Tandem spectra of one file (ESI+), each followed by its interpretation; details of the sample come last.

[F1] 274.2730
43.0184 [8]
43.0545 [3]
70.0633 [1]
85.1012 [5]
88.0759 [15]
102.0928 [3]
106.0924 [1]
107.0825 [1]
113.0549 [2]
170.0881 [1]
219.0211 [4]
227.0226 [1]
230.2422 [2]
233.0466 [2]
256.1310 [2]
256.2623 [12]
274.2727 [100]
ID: Ion formula C16H36NO2+; adduct and structure open. (p = 1.00).
Possible structures (probability): 30% Palmitic acid, CCCCCCCCCCCCCCCC(=O)O as [M+NH4]+; 26% Lauryldiethanolamine, CCCCCCCCCCCCN(CCO)CCO as [M+H]+; 44% none of these
Fragment ions: 43.0184 C2H3O+; 43.0545 C3H7+; 85.1012 C6H13+; 88.0759 C4H10NO+; 256.2623 C16H34NO+; 274.2727 C16H36NO2+ (precursor)

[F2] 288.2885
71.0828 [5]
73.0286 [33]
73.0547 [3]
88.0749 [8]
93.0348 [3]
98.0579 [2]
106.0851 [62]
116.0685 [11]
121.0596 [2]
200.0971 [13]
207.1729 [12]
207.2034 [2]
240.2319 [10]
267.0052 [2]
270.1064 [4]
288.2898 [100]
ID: Ion formula C17H38NO2+; adduct and structure open. (p = 0.94).
Possible structures for C17H34O2 [M+NH4]+ (probability): 30% Methyl hexadecanoate, CCCCCCCCCCCCCCCC(=O)OC; 17% FA 17:0, CCCCCCCCCCCCCCCCC(=O)O; 53% none of these
Fragment ions: 73.0286 C3H5O2+; 88.0749 C4H10NO+; 106.0851 C4H12NO2+; 240.2319 C15H30NO+; 288.2898 C17H38NO2+ (precursor)

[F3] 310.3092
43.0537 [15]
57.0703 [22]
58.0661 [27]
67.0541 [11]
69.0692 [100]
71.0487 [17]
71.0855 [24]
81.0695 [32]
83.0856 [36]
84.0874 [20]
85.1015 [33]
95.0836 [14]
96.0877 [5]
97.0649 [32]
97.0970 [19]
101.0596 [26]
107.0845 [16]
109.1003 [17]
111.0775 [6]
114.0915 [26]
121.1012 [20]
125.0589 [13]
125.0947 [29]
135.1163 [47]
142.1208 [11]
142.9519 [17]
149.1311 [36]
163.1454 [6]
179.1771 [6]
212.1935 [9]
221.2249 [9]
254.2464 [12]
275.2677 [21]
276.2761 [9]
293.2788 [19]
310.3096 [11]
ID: A weak lead: FA 20:1 amide, C20H39NO, [M+H]+. (p = 0.53).
Fragment ions: 43.0537 C3H7+; 57.0703 C4H9+; 58.0661 C3H8N+; 67.0541 C5H7+; 69.0692 C5H9+; 71.0487 C4H7O+; 71.0855 C5H11+; 81.0695 C6H9+; 83.0856 C6H11+; 85.1015 C6H13+; 97.0649 C6H9O+; 107.0845 C8H11+; 109.1003 C8H13+; 114.0915 C6H12NO+; 121.1012 C9H13+; 135.1163 C10H15+; 221.2249 C16H29+; 254.2464 C16H32NO+; 310.3096 C20H40NO+ (precursor)

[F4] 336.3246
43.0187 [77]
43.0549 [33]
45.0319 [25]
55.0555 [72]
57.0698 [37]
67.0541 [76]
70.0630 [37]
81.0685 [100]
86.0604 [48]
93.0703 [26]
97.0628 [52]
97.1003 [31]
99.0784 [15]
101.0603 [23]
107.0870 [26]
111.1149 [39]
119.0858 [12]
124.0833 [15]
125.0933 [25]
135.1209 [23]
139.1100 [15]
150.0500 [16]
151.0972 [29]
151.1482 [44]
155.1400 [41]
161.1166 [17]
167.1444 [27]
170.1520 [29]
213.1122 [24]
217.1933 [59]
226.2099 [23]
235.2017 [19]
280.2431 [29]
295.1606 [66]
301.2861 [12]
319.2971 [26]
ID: Precursor loses NH3 to 319.2971. By mass alone: 151.1482 C11H19+, 119.0858 C9H11+, 101.0603 C5H9O2+, 97.1003 C7H13+, 93.0703 C7H9+, 86.0604 C4H8NO+, 67.0541 C5H7+, 57.0698 C4H9+, 43.0549 C3H7+, 43.0187 C2H3O+.

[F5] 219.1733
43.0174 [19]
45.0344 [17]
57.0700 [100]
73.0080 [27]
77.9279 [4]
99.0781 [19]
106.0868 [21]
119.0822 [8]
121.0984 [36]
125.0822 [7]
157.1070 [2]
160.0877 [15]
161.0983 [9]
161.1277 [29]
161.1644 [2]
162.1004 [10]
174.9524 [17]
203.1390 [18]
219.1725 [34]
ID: Best ion formula, uncertain: C15H23O+. (p = 0.79).
Fragment ions: 43.0174 C2H3O+; 45.0344 C2H5O+; 57.0700 C4H9+; 219.1725 C15H23O+ (precursor)

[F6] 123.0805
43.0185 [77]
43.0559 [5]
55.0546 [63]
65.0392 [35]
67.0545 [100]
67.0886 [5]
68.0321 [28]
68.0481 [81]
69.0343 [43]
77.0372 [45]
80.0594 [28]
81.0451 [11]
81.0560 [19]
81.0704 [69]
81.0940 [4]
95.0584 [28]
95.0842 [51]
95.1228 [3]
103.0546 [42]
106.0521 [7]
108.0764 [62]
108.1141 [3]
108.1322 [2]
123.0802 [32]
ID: Best ion formula, uncertain: C8H11O+.

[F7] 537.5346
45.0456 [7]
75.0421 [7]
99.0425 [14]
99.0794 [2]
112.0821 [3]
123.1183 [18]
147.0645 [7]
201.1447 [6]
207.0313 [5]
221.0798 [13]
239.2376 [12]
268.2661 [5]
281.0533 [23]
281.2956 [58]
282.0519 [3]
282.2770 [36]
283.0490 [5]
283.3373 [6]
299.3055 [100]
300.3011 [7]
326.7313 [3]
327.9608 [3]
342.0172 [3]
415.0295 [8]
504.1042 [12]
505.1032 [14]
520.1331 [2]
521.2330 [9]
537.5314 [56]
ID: C34H69N2O2+; most likely C34H68N2O2 as [M+H]+. No structure assigned. Likely class: Fatty Acyls. (p = 0.81).
Possible structures for C34H68N2O2 [M+H]+ (probability): 38% N-[2-(hexadecanoylamino)ethyl]hexadecanamide, CCCCCCCCCCCCCCCC(=O)NCCNC(=O)CCCCCCCCCCCCCCC; 12% 2-hexyl-N-[2-(2-hexyldecanoylamino)ethyl]decanamide, CCCCCCCCC(CCCCCC)C(=O)NCCNC(=O)C(CCCCCC)CCCCCCCC; 3% N-[4-(tetradecanoylamino)butyl]hexadecanamide, CCCCCCCCCCCCCCCC(=O)NCCCCNC(=O)CCCCCCCCCCCCC; 47% none of these
Fragment ions: 239.2376 C16H31O+; 281.2956 C18H37N2+; 282.2770 C18H36NO+; 283.3373 C20H43+; 299.3055 C18H39N2O+; 537.5314 C34H69N2O2+ (precursor)

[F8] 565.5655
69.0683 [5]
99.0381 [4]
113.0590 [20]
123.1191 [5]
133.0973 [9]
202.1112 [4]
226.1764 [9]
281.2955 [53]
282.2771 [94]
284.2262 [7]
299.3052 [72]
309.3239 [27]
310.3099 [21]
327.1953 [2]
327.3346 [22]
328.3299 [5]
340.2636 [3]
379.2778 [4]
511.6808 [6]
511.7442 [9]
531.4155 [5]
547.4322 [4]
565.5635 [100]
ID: Tentatively N-[2-(hexadecanoylamino)ethyl]octadecanamide, CCCCCCCCCCCCCCCCCC(=O)NCCNC(=O)CCCCCCCCCCCCCCC or a related isomer (C36H72N2O2, [M+H]+). (p = 0.70).
Possible structures for C36H72N2O2 [M+H]+ (probability): 70% N-[2-(hexadecanoylamino)ethyl]octadecanamide, CCCCCCCCCCCCCCCCCC(=O)NCCNC(=O)CCCCCCCCCCCCCCC; 30% none of these
Fragment ions: 113.0590 C6H9O2+; 133.0973 C5H13N2O2+; 281.2955 C18H37N2+; 282.2771 C18H36NO+; 299.3052 C18H39N2O+; 309.3239 C20H41N2+; 310.3099 C20H40NO+; 327.3346 C20H43N2O+; 565.5635 C36H73N2O2+ (precursor)

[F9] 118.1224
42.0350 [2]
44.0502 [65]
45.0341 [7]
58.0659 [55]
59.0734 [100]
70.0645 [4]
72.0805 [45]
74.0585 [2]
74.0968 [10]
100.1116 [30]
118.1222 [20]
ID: Likely N,N-Diethylethanolamine, CCN(CC)CCO (C6H15NO, [M+H]+). (p = 0.80).
Possible structures for C6H15NO [M+H]+ (probability): 80% N,N-Diethylethanolamine, CCN(CC)CCO; 20% none of these
Fragment ions: 44.0502 C2H6N+; 45.0341 C2H5O+; 58.0659 C3H8N+; 70.0645 C4H8N+; 72.0805 C4H10N+; 74.0968 C4H12N+; 100.1116 C6H14N+; 118.1222 C6H16NO+ (precursor)

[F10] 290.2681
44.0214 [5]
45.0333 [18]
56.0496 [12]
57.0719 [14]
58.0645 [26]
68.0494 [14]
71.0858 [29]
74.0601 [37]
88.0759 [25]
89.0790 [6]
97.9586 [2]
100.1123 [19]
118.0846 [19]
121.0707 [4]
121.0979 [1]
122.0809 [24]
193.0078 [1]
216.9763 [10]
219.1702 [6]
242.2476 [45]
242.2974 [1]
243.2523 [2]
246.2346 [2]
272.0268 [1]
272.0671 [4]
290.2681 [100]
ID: C16H36NO3+; most likely C16H35NO3 as [M+H]+. No structure assigned. (p = 0.85).
Possible structures (probability): 7% hydroxyhexadecanoate, CCCCCCCCCCCCCCC(O)C(=O)O as [M+NH4]+; 5% N,N-bis(2-hydroxyethyl)dodecan-1-amine oxide, CCCCCCCCCCCC[N+]([O-])(CCO)CCO as [M+H]+; 88% none of these
Fragment ions: 45.0333 C2H5O+; 56.0496 C3H6N+; 58.0645 C3H8N+; 68.0494 C4H6N+; 71.0858 C5H11+; 74.0601 C3H8NO+; 88.0759 C4H10NO+; 100.1123 C6H14N+; 122.0809 C4H12NO3+; 242.2476 C15H32NO+; 290.2681 C16H36NO3+ (precursor)

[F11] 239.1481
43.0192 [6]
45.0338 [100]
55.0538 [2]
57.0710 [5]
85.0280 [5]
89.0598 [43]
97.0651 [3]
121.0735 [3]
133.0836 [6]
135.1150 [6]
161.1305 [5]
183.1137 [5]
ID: Tentatively pentaethylene glycol, OCCOCCOCCOCCOCCO (C10H22O6, [M+H]+). Likely class: Organooxygen compounds. (p = 0.65).
Possible structures for C10H22O6 [M+H]+ (probability): 65% pentaethylene glycol, OCCOCCOCCOCCOCCO; 35% none of these
Fragment ions: 45.0338 C2H5O+; 85.0280 C4H5O2+; 89.0598 C4H9O2+

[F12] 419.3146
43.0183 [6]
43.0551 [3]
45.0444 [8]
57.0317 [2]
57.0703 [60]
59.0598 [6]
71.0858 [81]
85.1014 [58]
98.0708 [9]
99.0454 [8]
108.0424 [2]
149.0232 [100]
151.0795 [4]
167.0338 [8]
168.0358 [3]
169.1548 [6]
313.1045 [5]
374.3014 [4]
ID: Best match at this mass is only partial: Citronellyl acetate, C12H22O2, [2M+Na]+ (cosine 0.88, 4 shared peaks). By mass alone: 85.1014 C6H13+, 71.0858 C5H11+, 59.0598 C2H7N2+, 57.0703 C4H9+, 43.0183 C2H3O+.

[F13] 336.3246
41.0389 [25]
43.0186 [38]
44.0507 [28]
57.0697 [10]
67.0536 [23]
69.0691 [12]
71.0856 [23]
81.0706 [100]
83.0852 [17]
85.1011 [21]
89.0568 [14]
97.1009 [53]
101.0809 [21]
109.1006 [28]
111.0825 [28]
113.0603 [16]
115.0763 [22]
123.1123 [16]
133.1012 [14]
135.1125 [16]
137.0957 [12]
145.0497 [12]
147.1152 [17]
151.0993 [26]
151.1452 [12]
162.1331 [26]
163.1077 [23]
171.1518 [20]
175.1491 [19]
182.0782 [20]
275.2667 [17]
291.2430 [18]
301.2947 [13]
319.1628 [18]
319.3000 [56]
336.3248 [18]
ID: Best ion formula, uncertain: C22H42NO+. The call may need more than this one scan. (p = 0.64).
Fragment ions: 41.0389 C3H5+; 43.0186 C2H3O+; 57.0697 C4H9+; 67.0536 C5H7+; 69.0691 C5H9+; 71.0856 C5H11+; 81.0706 C6H9+; 83.0852 C6H11+; 85.1011 C6H13+; 97.1009 C7H13+; 109.1006 C8H13+; 133.1012 C10H13+; 137.0957 C9H13O+; 319.3000 C22H39O+; 336.3248 C22H42NO+ (precursor)

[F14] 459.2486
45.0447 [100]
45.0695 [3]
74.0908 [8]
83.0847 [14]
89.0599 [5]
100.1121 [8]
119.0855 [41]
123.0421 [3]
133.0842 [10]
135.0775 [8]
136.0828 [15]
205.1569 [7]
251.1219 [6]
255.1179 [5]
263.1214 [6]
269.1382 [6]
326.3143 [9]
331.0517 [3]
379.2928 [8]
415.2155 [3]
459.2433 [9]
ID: Best ion formula, uncertain: C26H31N6O2+. The call may need more than this one scan. (p = 0.58).
Fragment ions: 83.0847 C6H11+; 100.1121 C6H14N+; 119.0855 C9H11+; 255.1179 C20H15+; 269.1382 C15H17N4O+

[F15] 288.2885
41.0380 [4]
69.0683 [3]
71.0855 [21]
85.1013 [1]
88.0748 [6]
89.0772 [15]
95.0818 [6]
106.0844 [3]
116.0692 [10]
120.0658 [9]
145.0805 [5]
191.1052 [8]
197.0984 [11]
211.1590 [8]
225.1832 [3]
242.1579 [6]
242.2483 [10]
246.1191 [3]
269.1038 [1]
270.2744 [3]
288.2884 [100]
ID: Ion formula C17H38NO2+; adduct and structure open.

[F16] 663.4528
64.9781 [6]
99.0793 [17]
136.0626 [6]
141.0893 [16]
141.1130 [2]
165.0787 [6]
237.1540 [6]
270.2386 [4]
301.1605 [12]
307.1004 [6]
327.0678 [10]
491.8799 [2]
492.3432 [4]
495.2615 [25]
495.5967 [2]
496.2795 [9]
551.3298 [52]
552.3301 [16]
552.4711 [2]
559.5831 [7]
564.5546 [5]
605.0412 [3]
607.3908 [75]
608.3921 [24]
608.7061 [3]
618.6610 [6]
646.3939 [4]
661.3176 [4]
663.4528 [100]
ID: Likely Tris(2,4-di-tert-butylphenyl)phosphate, CC(C)(C)c1ccc(OP(=O)(Oc2ccc(C(C)(C)C)cc2C(C)(C)C)Oc2ccc(C(C)(C)C)cc2C(C)(C)C)c(C(C)(C)C)c1 (C42H63O4P, [M+H]+). Likely class: Organic phosphoric acids and derivatives. This scan alone may not settle the call. (p = 0.73).
Possible structures for C42H63O4P [M+H]+ (probability): 73% Tris(2,4-di-tert-butylphenyl)phosphate, CC(C)(C)c1ccc(OP(=O)(Oc2ccc(C(C)(C)C)cc2C(C)(C)C)Oc2ccc(C(C)(C)C)cc2C(C)(C)C)c(C(C)(C)C)c1; 27% none of these
Fragment ions: 99.0793 C6H11O+; 551.3298 C34H48O4P+; 607.3908 C38H56O4P+; 663.4528 C42H64O4P+ (precursor)

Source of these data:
Organism or sample type: Homo sapiens
MS platform: 6545 Q-TOF LC/MS
Study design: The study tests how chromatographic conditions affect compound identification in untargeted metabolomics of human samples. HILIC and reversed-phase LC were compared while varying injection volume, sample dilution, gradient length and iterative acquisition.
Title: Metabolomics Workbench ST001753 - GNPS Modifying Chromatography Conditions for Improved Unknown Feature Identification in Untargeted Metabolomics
Keywords: GNPS
